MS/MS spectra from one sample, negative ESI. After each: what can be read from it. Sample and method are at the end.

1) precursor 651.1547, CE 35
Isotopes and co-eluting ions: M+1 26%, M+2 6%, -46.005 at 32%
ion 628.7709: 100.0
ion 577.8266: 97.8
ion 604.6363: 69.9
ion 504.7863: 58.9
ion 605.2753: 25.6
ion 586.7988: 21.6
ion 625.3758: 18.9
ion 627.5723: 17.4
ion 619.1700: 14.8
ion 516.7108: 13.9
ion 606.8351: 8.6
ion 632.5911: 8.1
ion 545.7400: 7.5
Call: Ion formula probably C29H31O17-. Another ion of the same compound would help confirm this. Much of the strong signal is not assigned to this ion. Elutes at 5.9 min.

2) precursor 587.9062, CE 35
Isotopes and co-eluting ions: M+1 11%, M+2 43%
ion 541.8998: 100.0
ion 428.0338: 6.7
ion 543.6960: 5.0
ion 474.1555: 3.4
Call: Reads as inorganic or metal-containing ion. (p = 0.65). Elutes at 9.9 min.

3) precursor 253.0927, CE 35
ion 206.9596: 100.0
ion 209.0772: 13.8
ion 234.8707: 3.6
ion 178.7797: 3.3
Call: Ion formula probably C9H17O8-. Much of the strong signal is not assigned to this ion. The spectrum may be mixed. Elutes at 6.4 min.

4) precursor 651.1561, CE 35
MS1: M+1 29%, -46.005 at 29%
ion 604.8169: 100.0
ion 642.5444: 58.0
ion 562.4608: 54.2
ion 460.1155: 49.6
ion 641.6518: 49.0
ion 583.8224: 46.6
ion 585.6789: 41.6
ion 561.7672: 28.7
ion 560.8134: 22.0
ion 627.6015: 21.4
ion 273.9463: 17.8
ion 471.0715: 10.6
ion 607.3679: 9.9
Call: Ion formula probably C29H31O17-. Much of the strong signal is not assigned to this ion. Elutes at 7.7 min.

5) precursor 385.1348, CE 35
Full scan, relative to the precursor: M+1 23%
ion 339.1300: 100.0 (C13H23O10-)
ion 340.8956: 5.8
ion 366.7851: 5.6
ion 339.9076: 5.1
Call: Ion formula probably C14H25O12-. (p = 0.71). Elutes at 9.0 min.

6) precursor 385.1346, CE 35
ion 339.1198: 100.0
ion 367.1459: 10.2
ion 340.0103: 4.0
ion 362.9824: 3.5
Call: Ion formula probably C14H25O12-. A better scan would help confirm this. Much of the strong signal is not assigned to this ion. Elutes at 7.5 min.

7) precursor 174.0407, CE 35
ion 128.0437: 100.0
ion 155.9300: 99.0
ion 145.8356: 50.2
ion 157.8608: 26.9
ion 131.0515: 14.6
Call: Ion formula probably C6H8NO5-. Much of the strong signal is not assigned to this ion. Elutes at 8.8 min.

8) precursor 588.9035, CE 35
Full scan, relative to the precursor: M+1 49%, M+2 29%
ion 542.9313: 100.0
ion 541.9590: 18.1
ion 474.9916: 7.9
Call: Reads as inorganic or metal-containing ion. (p = 0.65). Elutes at 9.5 min.

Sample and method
Listed for the study as a whole: Petroselinum crispum, blank sample
MS platform: LTQ-FT (Thermo Fisher Scientific)
Run details: organism: Petroselinum crispum; tissue: root; cultivar: Paramount; treatment: cultivation shelf grown
Data set: LC-MS analysis of parsley
Repository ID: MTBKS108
